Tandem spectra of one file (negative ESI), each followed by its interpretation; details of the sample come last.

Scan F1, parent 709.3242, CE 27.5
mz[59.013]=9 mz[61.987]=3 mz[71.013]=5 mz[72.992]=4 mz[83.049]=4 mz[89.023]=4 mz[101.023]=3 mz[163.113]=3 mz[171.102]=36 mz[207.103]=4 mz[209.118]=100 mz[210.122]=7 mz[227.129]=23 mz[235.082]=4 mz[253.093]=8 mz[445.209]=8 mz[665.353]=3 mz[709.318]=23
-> A weak lead: MGDG 24:4;O4, C33H54O14, [M+Cl]-. Estimated probability 0.56.
Assigned peaks: m/z 171.102 C9H15O3- | m/z 207.103 C12H15O3- | m/z 209.118 C12H17O3- | m/z 227.129 C12H19O4- | m/z 235.082 C9H15O7- | m/z 253.093 C9H17O8- | m/z 445.209 C21H33O10- | m/z 709.318 C33H54ClO14- (precursor)

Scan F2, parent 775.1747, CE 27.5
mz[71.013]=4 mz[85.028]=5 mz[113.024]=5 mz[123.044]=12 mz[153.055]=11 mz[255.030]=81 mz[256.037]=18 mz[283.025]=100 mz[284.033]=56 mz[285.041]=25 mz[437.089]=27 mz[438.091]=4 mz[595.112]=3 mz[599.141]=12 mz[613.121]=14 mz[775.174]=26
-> Best ion formula, uncertain: C35H35O20-. Estimated probability 0.75.
Assigned peaks: m/z 153.055 C8H9O3- | m/z 284.033 C15H8O6-• | m/z 285.041 C15H9O6- | m/z 437.089 C23H17O9- | m/z 599.141 C29H27O14- | m/z 613.121 C29H25O15- | m/z 775.174 C35H35O20- (precursor)
Possible structures for C34H34O18 [M+HCOO]- (probability): O=C(OC1C(CO)OC(Oc2c(-c3ccc(O)cc3)oc3cc(OC4OC(CO)C(O)C(O)C4O)cc(O)c3c2=O)C(O)C1O)c1ccc(O)cc1 (0.14) | none of these (0.86)

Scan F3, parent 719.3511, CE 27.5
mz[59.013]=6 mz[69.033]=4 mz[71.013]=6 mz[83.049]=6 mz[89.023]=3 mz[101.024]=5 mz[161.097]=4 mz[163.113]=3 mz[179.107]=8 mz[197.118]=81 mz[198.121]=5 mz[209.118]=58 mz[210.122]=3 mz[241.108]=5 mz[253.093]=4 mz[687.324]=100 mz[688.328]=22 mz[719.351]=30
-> Best ion formula, uncertain: C34H55O16-. Estimated probability 0.59.
Assigned peaks: m/z 179.107 C11H15O2- | m/z 197.118 C11H17O3- | m/z 209.118 C12H17O3- | m/z 241.108 C12H17O5- | m/z 253.093 C9H17O8- | m/z 687.324 C33H51O15- loss of CH4O | m/z 719.351 C34H55O16- (precursor)

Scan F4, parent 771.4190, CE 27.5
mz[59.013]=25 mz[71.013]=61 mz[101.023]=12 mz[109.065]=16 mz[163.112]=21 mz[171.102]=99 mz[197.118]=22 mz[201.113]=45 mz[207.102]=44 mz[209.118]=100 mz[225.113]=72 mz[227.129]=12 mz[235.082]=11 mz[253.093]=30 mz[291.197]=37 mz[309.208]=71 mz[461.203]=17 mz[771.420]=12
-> Best ion formula, uncertain: C39H63O15-. Estimated probability 0.59.
Assigned peaks: m/z 163.112 C11H15O- | m/z 171.102 C9H15O3- | m/z 197.118 C11H17O3- | m/z 201.113 C10H17O4- | m/z 207.102 C12H15O3- | m/z 209.118 C12H17O3- | m/z 225.113 C12H17O4- | m/z 227.129 C12H19O4- | m/z 235.082 C9H15O7- | m/z 253.093 C9H17O8- | m/z 291.197 C18H27O3- | m/z 309.208 C18H29O4- | m/z 461.203 C21H33O11- | m/z 771.420 C39H63O15- (precursor)

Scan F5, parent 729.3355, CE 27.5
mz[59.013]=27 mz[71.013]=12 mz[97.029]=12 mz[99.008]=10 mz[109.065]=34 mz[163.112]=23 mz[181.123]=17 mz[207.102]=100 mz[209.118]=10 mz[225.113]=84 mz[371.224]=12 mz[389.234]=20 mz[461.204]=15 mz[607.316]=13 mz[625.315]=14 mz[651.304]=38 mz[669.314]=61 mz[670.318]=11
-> Best ion formula, uncertain: C35H53O16-. Estimated probability 0.60.
Assigned peaks: m/z 163.112 C11H15O- | m/z 181.123 C11H17O2- | m/z 207.102 C12H15O3- | m/z 209.118 C12H17O3- | m/z 225.113 C12H17O4- | m/z 371.224 C23H31O4- | m/z 389.234 C23H33O5- | m/z 461.204 C21H33O11- | m/z 607.316 C32H47O11- | m/z 651.304 C33H47O13- loss of C2H6O3 | m/z 669.314 C33H49O14- loss of C2H4O2

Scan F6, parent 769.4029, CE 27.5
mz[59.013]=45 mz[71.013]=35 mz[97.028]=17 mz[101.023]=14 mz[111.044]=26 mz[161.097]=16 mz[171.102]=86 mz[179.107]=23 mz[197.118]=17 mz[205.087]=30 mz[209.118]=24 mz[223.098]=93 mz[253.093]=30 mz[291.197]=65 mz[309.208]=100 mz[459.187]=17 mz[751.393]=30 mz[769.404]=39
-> Best ion formula, uncertain: C39H61O15-. Estimated probability 0.75.
Assigned peaks: m/z 161.097 C11H13O- | m/z 171.102 C9H15O3- | m/z 179.107 C11H15O2- | m/z 197.118 C11H17O3- | m/z 205.087 C12H13O3- | m/z 209.118 C12H17O3- | m/z 223.098 C12H15O4- | m/z 253.093 C9H17O8- | m/z 291.197 C18H27O3- | m/z 309.208 C18H29O4- | m/z 459.187 C21H31O11- | m/z 751.393 C39H59O14- loss of H2O | m/z 769.404 C39H61O15- (precursor)

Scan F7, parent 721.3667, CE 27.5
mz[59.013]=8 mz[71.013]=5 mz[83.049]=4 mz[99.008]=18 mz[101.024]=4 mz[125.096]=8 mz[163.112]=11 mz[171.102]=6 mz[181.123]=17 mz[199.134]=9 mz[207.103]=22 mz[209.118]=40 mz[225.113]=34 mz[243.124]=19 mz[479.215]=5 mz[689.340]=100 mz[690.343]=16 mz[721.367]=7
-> Ion C34H57O16-, likely [M-H]- of C34H58O16; structure open. Estimated probability 0.80.
Assigned peaks: m/z 163.112 C11H15O- | m/z 171.102 C9H15O3- | m/z 181.123 C11H17O2- | m/z 199.134 C11H19O3- | m/z 207.103 C12H15O3- | m/z 209.118 C12H17O3- | m/z 225.113 C12H17O4- | m/z 243.124 C12H19O5- | m/z 479.215 C21H35O12- | m/z 689.340 C33H53O15- loss of CH4O | m/z 721.367 C34H57O16- (precursor)

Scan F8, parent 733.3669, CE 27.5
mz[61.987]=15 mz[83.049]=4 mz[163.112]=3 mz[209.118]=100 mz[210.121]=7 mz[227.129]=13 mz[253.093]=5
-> Best ion formula, uncertain: C35H57O16-. Estimated probability 0.51.
Assigned peaks: m/z 209.118 C12H17O3- | m/z 227.129 C12H19O4- | m/z 253.093 C9H17O8-

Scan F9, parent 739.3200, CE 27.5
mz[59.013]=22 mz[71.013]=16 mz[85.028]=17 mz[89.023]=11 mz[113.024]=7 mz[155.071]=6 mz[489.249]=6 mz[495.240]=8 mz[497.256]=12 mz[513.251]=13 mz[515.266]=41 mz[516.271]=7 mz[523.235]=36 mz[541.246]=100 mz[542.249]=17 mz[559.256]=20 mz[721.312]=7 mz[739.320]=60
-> Mass differences fit C6H12O6 to 559.256. Formula candidates: C37H47N4O12- (score 0.20, explains 100%). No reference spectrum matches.

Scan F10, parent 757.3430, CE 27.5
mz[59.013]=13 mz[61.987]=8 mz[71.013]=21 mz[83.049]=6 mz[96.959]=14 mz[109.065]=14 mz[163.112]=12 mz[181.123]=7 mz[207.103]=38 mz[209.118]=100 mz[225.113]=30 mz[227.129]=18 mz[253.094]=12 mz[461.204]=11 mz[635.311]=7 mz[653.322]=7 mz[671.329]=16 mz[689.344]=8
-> Best ion formula, uncertain: C34H58ClO16-. Estimated probability 0.56.
Assigned peaks: m/z 181.123 C11H17O2- | m/z 207.103 C12H15O3- | m/z 209.118 C12H17O3- | m/z 225.113 C12H17O4- | m/z 227.129 C12H19O4- | m/z 253.094 C9H17O8- | m/z 461.204 C21H33O11- | m/z 635.311 C33H47O12- | m/z 653.322 C33H49O13-

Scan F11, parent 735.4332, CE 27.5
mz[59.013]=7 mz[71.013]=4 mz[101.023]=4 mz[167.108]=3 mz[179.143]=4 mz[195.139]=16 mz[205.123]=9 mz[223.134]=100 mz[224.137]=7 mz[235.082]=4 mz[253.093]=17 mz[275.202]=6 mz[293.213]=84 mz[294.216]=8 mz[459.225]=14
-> Best ion formula, uncertain: C40H63O12-. Estimated probability 0.51.
Assigned peaks: m/z 195.139 C12H19O2- | m/z 205.123 C13H17O2- | m/z 223.134 C13H19O3- | m/z 253.093 C9H17O8- | m/z 275.202 C18H27O2- | m/z 293.213 C18H29O3- | m/z 459.225 C22H35O10-

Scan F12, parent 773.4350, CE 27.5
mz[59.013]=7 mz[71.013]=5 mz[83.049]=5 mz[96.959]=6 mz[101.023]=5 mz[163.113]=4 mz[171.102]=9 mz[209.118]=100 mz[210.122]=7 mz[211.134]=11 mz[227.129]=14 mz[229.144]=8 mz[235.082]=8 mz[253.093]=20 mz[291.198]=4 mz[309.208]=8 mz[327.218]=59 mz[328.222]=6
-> Best ion formula, uncertain: C39H65O15-. Estimated probability 0.59.
Assigned peaks: m/z 171.102 C9H15O3- | m/z 209.118 C12H17O3- | m/z 211.134 C12H19O3- | m/z 227.129 C12H19O4- | m/z 229.144 C12H21O4- | m/z 235.082 C9H15O7- | m/z 253.093 C9H17O8- | m/z 291.198 C18H27O3- | m/z 309.208 C18H29O4- | m/z 327.218 C18H31O5-

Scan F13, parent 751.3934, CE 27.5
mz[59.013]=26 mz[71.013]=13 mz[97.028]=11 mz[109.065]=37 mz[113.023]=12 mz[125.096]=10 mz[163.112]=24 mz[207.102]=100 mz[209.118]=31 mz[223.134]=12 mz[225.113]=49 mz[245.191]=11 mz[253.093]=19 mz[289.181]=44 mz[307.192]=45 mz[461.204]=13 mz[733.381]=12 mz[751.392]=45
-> Best ion formula, uncertain: C39H59O14-. Estimated probability 0.63.
Assigned peaks: m/z 163.112 C11H15O- | m/z 207.102 C12H15O3- | m/z 209.118 C12H17O3- | m/z 223.134 C13H19O3- | m/z 225.113 C12H17O4- | m/z 245.191 C17H25O- | m/z 253.093 C9H17O8- | m/z 289.181 C18H25O3- | m/z 307.192 C18H27O4- | m/z 461.204 C21H33O11- | m/z 733.381 C39H57O13- loss of H2O | m/z 751.392 C39H59O14- (precursor)

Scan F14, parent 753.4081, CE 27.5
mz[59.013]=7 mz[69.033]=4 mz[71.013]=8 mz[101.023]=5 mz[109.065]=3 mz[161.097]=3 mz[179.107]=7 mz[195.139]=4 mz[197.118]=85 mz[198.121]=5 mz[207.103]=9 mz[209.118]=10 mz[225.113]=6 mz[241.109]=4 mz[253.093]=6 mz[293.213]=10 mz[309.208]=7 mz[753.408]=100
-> Best ion formula, uncertain: C39H61O14-. Estimated probability 0.56.
Assigned peaks: m/z 179.107 C11H15O2- | m/z 195.139 C12H19O2- | m/z 197.118 C11H17O3- | m/z 207.103 C12H15O3- | m/z 209.118 C12H17O3- | m/z 225.113 C12H17O4- | m/z 241.109 C12H17O5- | m/z 253.093 C9H17O8- | m/z 293.213 C18H29O3- | m/z 309.208 C18H29O4- | m/z 753.408 C39H61O14- (precursor)

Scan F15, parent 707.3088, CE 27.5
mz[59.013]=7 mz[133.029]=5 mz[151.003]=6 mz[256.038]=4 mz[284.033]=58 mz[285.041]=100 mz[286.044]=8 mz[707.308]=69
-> Ion C39H47O12-, likely [M-H]- of C39H48O12; structure open. Estimated probability 0.85.
Assigned peaks: m/z 133.029 C8H5O2- | m/z 284.033 C15H8O6-• | m/z 285.041 C15H9O6- | m/z 707.308 C39H47O12- (precursor)
Possible structures for C39H48O12 [M-H]- (probability): CCC=CCC=CCC=CCCCCCCCC(=O)OCC1OC(Oc2cc(O)c3c(=O)cc(-c4ccc(O)c(O)c4)oc3c2)C(O)C(O)C1O (in silico) (0.18) | none of these (0.82)

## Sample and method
Source given for the study: Causonis japonica
MS platform: Q Exactive
Data set: Reference metabolome of Causonis japonica, several tissues, redundant spectra removed
